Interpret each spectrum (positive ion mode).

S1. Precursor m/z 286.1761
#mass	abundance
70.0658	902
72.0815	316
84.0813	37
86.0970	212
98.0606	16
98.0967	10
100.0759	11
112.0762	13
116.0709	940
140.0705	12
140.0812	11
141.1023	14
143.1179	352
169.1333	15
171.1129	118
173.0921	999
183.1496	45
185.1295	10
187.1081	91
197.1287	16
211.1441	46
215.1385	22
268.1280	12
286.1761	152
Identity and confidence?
[M+H]+ of C13H23N3O4; a weak lead is Ile-Pro-Gly, CCC(C)C(N)C(=O)N1CCCC1C(=O)NCC(=O)O or something close to it. Confidence 0.50. Eluted at 5.1 min.
Peaks: 70.0658: C4H8N+ | 72.0815: C4H10N+ | 86.0970: C5H12N+ | 116.0709: C5H10NO2+ | 143.1179: C7H15N2O+ | 171.1129: C8H15N2O2+ | 173.0921: C7H13N2O3+ | 183.1496: C10H19N2O+ | 187.1081: C8H15N2O3+ (loss of C5H9NO) | 211.1441: C11H19N2O2+ (loss of C2H5NO2) | 286.1761: precursor
Candidates for C13H23N3O4 [M+H]+, with the chance of each: Leu-Pro-Gly, CC(C)CC(N)C(=O)N1CCCC1C(=O)NCC(=O)O 0.30 | Ile-Pro-Gly, CCC(C)C(N)C(=O)N1CCCC1C(=O)NCC(=O)O 0.10 | not listed 0.60

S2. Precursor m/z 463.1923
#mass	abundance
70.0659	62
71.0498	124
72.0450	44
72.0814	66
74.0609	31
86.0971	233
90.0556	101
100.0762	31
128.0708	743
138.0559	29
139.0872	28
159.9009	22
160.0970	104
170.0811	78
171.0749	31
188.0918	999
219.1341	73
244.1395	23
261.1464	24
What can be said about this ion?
Ranked ion formulas (unconfirmed): C19H31N2O11+, score 0.57. The first would be C19H30N2O11 as [M+H]+. Assuming C19H31N2O11+: assigned ions: 219.1341 C9H19N2O4+, 188.0918 C8H14NO4+, 170.0811 C8H12NO3+, 160.0970 C7H14NO3+, 128.0708 C6H10NO2+, 90.0556 C3H8NO2+, 86.0971 C5H12N+, 72.0814 C4H10N+, 72.0450 C3H6NO+, 71.0498 C4H7O+, 70.0659 C4H8N+. Eluted at 5.1 min.

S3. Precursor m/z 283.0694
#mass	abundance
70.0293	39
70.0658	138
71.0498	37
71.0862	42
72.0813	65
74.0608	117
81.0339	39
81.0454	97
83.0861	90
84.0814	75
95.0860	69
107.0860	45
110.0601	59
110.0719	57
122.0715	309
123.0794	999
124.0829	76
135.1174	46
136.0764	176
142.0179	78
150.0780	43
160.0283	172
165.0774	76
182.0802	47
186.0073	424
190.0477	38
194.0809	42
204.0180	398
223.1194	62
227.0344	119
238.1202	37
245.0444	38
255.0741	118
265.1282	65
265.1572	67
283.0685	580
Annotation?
Best ion formula, uncertain: C10H16KN2O5+. Another ion of the same compound would help confirm this. Confidence 0.66. Eluted at 5.1 min.
Peaks: 70.0658: C4H8N+ | 71.0862: C5H11+ | 72.0813: C4H10N+ | 74.0608: C3H8NO+ | 81.0454: C4H5N2+ | 83.0861: C6H11+ | 84.0814: C5H10N+ | 95.0860: C7H11+ | 107.0860: C8H11+ | 110.0601: C6H8NO+ | 135.1174: C10H15+ | 136.0764: C8H10NO+ | 160.0283: C8H9KO+• | 186.0073: C9H7KO2+• | 194.0809: C10H12NO3+ (loss of H4KNO2) | 204.0180: C9H9KO3+• | 255.0741: C9H16KN2O4+ (loss of CO) | 283.0685: precursor

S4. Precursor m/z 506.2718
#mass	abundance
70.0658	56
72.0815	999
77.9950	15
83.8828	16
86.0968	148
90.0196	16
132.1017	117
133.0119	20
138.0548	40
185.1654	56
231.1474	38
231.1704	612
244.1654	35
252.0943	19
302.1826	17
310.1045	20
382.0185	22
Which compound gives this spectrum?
Best ion formula, uncertain: C22H40N3O10+. Confidence 0.88. Eluted at 5.1 min.
Peaks: 70.0658: C4H8N+ | 72.0815: C4H10N+ | 86.0968: C5H12N+ | 132.1017: C6H14NO2+ | 138.0548: C7H8NO2+ | 185.1654: C10H21N2O+ | 231.1704: C11H23N2O3+

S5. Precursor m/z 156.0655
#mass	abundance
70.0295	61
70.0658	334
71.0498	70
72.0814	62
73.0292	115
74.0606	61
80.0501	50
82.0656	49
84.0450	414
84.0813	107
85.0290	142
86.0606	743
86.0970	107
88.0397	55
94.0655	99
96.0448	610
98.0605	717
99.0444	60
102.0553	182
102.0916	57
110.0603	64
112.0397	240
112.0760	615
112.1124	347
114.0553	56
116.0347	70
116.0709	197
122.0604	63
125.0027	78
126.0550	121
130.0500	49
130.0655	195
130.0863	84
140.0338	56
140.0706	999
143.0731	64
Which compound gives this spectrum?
Ion formula C7H10NO3+; adduct and structure open. Confidence 1.00. Eluted at 5.0 min.
Peaks: 70.0295: C3H4NO+ (loss of C4H6O2) | 70.0658: C4H8N+ (loss of C3H2O3) | 71.0498: C4H7O+ (loss of C3H3NO2) | 72.0814: C4H10N+ (loss of C3O3) | 73.0292: C3H5O2+ (loss of C4H5NO) | 74.0606: C3H8NO+ (loss of C4H2O2) | 80.0501: C5H6N+ (loss of C2H4O3) | 82.0656: C5H8N+ (loss of C2H2O3) | 84.0450: C4H6NO+ (loss of C3H4O2) | 84.0813: C5H10N+ (loss of C2O3) | 85.0290: C4H5O2+ (loss of C3H5NO) | 86.0606: C4H8NO+ (loss of C3H2O2) | 88.0397: C3H6NO2+ (loss of C4H4O) | 94.0655: C6H8N+ (loss of CH2O3) | 96.0448: C5H6NO+ (loss of C2H4O2) | 98.0605: C5H8NO+ (loss of C2H2O2) | 99.0444: C5H7O2+ (loss of C2H3NO) | 102.0553: C4H8NO2+ (loss of C3H2O) | 110.0603: C6H8NO+ (loss of CH2O2) | 112.0397: C5H6NO2+ (loss of C2H4O) | 112.0760: C6H10NO+ (loss of CO2) | 114.0553: C5H8NO2+ (loss of C2H2O) | 116.0347: C4H6NO3+ (loss of C3H4) | 126.0550: C6H8NO2+ (loss of CH2O) | 130.0500: C5H8NO3+ (loss of C2H2) | 140.0338: C6H6NO3+ (loss of CH4)

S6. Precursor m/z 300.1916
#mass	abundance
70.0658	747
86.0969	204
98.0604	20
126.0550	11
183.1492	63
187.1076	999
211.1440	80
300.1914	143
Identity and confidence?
Ion C14H26N3O4+, likely [M+H]+ of C14H25N3O4; structure open. Confidence 1.00. Eluted at 5.0 min.
Peaks: 70.0658: C4H8N+ | 86.0969: C5H12N+ | 183.1492: C10H19N2O+ | 187.1076: C8H15N2O3+ | 211.1440: C11H19N2O2+ (loss of C3H7NO2) | 300.1914: precursor
Candidates for C14H25N3O4 [M+H]+, with the chance of each: Ile-Pro-Ala, CCC(C)C(N)C(=O)N1CCCC1C(=O)NC(C)C(=O)O 0.16 | Leu-Pro-Ala, CC(C)CC(N)C(=O)N1CCCC1C(=O)NC(C)C(=O)O 0.11 | not listed 0.73

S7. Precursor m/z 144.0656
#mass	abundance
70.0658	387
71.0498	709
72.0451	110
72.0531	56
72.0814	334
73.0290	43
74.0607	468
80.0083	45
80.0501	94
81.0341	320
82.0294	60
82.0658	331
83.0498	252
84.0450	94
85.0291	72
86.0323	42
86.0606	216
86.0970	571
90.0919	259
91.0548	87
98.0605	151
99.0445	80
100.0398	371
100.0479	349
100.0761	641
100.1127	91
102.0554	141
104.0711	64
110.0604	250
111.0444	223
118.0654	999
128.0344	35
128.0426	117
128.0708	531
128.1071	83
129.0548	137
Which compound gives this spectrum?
Ion formula C6H10NO3+; adduct and structure open. Confidence 1.00. Eluted at 5.2 min.
Peaks: 70.0658: C4H8N+ (loss of C2H2O3) | 71.0498: C4H7O+ (loss of C2H3NO2) | 72.0451: C3H6NO+ (loss of C3H4O2) | 72.0814: C4H10N+ (loss of C2O3) | 73.0290: C3H5O2+ (loss of C3H5NO) | 74.0607: C3H8NO+ (loss of C3H2O2) | 80.0501: C5H6N+ (loss of CH2O2 + H2O) | 81.0341: C5H5O+ (loss of CH5NO2) | 82.0294: C4H4NO+ (loss of C2H6O2) | 82.0658: C5H8N+ (loss of CH2O3) | 83.0498: C5H7O+ (loss of CH3NO2) | 84.0450: C4H6NO+ (loss of C2H4O2) | 85.0291: C4H5O2+ (loss of C2H5NO) | 86.0606: C4H8NO+ (loss of C2H2O2) | 98.0605: C5H8NO+ (loss of CH2O2) | 99.0445: C5H7O2+ (loss of CH3NO) | 100.0398: C4H6NO2+ (loss of C2H4O) | 100.0761: C5H10NO+ (loss of CO2) | 102.0554: C4H8NO2+ (loss of C2H2O)

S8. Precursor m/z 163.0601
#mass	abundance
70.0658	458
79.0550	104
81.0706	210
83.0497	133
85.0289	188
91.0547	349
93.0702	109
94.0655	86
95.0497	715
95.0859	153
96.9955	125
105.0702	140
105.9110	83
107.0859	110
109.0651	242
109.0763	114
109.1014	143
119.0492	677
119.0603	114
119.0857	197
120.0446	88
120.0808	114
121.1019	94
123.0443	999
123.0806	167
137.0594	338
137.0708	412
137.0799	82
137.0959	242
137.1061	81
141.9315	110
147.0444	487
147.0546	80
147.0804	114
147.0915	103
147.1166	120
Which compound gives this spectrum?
Fragments with one fitting formula: 119.0603 C7H7N2+, 109.0651 C7H9O+, 95.0497 C6H7O+, 94.0655 C6H8N+, 93.0702 C7H9+, 85.0289 C4H5O2+, 83.0497 C5H7O+. Eluted at 4.9 min.

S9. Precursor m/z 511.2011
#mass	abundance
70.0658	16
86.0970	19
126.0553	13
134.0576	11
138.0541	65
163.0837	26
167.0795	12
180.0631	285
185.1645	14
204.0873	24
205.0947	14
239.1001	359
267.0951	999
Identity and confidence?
Best ion formula, uncertain: C20H32N4NaO10+. Confidence 0.56. Eluted at 5.1 min.
Peaks: 180.0631: C7H11NNaO3+ | 239.1001: C9H16N2NaO4+ | 267.0951: C10H16N2NaO5+

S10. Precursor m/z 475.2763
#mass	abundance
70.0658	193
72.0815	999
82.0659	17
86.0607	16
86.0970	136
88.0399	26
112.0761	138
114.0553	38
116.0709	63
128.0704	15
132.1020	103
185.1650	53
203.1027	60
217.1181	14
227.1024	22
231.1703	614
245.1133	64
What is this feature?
Best ion formula, uncertain: C21H39N4O8+. Confidence 0.53. Eluted at 5.0 min.
Peaks: 70.0658: C4H8N+ | 72.0815: C4H10N+ | 86.0970: C5H12N+ | 112.0761: C6H10NO+ | 116.0709: C5H10NO2+ | 132.1020: C6H14NO2+ | 185.1650: C10H21N2O+ | 203.1027: C8H15N2O4+ | 231.1703: C11H23N2O3+ | 245.1133: C10H17N2O5+

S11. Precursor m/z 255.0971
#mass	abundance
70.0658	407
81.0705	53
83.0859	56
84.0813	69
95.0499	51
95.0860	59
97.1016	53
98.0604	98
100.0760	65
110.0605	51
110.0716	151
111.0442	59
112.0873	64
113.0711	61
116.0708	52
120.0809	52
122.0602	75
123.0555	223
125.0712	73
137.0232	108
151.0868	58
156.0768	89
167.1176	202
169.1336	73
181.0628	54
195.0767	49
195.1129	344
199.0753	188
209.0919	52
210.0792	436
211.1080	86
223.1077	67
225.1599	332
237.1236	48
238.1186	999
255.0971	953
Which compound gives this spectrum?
Mass differences fit C5H8O4 to 123.0555. Fragments with one fitting formula: 167.1176 C9H15N2O+, 151.0868 C8H11N2O+, 125.0712 C6H9N2O+, 123.0555 C6H7N2O+, 122.0602 C7H8NO+, 120.0809 C8H10N+, 116.0708 C5H10NO2+, 113.0711 C5H9N2O+, 112.0873 C5H10N3+, 111.0442 C6H7O2+, 110.0716 C5H8N3+, 110.0605 C6H8NO+, 100.0760 C5H10NO+, 98.0604 C5H8NO+, 97.1016 C7H13+, 95.0860 C7H11+, 84.0813 C5H10N+, 83.0859 C6H11+. Eluted at 5.0 min.

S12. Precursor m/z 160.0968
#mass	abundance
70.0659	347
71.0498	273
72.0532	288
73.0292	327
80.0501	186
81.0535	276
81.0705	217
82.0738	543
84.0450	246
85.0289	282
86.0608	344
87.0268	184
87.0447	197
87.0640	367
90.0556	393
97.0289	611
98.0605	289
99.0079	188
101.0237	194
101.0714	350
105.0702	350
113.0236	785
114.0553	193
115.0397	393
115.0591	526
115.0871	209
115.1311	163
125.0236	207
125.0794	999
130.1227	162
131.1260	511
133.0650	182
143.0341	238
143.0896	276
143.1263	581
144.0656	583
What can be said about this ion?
Ion C7H14NO3+, likely [M+H]+ of C7H13NO3; structure open. Much of the strong signal is not assigned to this ion. Eluted at 5.2 min.

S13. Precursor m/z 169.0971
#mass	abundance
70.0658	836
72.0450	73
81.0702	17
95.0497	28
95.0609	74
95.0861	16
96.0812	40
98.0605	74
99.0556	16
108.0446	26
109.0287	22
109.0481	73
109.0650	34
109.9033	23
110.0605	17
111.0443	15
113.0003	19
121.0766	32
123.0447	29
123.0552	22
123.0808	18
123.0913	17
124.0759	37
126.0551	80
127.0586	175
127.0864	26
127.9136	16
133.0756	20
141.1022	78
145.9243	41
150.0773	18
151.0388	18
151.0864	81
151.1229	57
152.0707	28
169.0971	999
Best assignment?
[M+H]+ of C8H12N2O2; best candidate, uncertain: Cyclo(-Ala-Pro), CC1N=C(O)C2CCCN2C1=O. Confidence 0.62. Eluted at 5.0 min.
Peaks: 70.0658: C4H8N+ (loss of C4H5NO2) | 72.0450: C3H6NO+ (loss of C5H7NO) | 95.0609: C5H7N2+ (loss of C3H6O2) | 96.0812: C6H10N+ (loss of C2H3NO2) | 98.0605: C5H8NO+ (loss of C3H5NO) | 109.0650: C7H9O+ (loss of CH4N2O) | 124.0759: C7H10NO+ (loss of CH3NO) | 126.0551: C6H8NO2+ (loss of C2H5N) | 141.1022: C7H13N2O+ (loss of CO) | 151.0864: C8H11N2O+ (loss of H2O) | 169.0971: precursor
Candidates for C8H12N2O2 [M+H]+, with the chance of each: Cyclo(-Ala-Pro), CC1N=C(O)C2CCCN2C1=O 0.62 | not listed 0.38

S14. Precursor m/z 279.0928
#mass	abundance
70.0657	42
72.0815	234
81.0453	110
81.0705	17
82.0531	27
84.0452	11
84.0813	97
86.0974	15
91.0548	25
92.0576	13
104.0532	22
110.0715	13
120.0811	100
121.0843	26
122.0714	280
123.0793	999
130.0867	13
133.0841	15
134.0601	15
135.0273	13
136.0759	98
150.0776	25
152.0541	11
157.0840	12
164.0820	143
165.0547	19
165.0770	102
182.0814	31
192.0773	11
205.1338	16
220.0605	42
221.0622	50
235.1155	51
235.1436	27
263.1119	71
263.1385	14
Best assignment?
Fragments with one fitting formula: 136.0759 C8H10NO+, 122.0714 C6H8N3+, 120.0811 C8H10N+, 84.0813 C5H10N+, 81.0453 C4H5N2+. Eluted at 5.0 min.

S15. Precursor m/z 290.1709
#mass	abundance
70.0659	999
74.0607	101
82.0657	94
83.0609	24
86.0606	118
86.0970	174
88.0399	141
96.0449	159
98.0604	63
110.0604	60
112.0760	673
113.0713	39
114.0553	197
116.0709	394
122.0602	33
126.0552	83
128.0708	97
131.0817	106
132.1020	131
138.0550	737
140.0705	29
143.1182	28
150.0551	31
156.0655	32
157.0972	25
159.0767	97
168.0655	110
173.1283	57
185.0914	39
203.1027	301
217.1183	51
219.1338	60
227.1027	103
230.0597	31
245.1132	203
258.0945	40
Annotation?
Best ion formula, uncertain: C12H24N3O5+. Confidence 0.71. Eluted at 5.1 min.
Peaks: 70.0659: C4H8N+ | 74.0607: C3H8NO+ | 82.0657: C5H8N+ | 86.0606: C4H8NO+ | 86.0970: C5H12N+ | 88.0399: C3H6NO2+ | 96.0449: C5H6NO+ | 98.0604: C5H8NO+ | 110.0604: C6H8NO+ | 112.0760: C6H10NO+ | 114.0553: C5H8NO2+ | 116.0709: C5H10NO2+ | 126.0552: C6H8NO2+ | 128.0708: C6H10NO2+ | 131.0817: C5H11N2O2+ | 132.1020: C6H14NO2+ | 138.0550: C7H8NO2+ | 159.0767: C6H11N2O3+ | 173.1283: C8H17N2O2+ | 203.1027: C8H15N2O4+ (loss of C4H9NO) | 217.1183: C9H17N2O4+ (loss of C3H7NO) | 219.1338: C9H19N2O4+ (loss of C3H5NO) | 227.1027: C10H15N2O4+ (loss of C2H9NO) | 245.1132: C10H17N2O5+ (loss of C2H7N)

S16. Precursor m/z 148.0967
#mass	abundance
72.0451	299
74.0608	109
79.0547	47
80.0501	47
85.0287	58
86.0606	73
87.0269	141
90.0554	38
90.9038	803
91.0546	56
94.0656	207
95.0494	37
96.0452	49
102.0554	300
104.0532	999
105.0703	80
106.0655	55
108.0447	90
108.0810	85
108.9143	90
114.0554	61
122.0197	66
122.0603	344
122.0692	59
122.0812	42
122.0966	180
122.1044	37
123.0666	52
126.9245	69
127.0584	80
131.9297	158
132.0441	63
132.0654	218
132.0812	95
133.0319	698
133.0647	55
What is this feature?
Ion formula C6H14NO3+; adduct and structure open. Much of the strong signal is not assigned to this ion. Eluted at 4.9 min.

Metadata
Source: Streptomyces clavuligerus
Instrument: Q Exactive
Genotype: nocE overexpression
Extract: methanol
Dataset: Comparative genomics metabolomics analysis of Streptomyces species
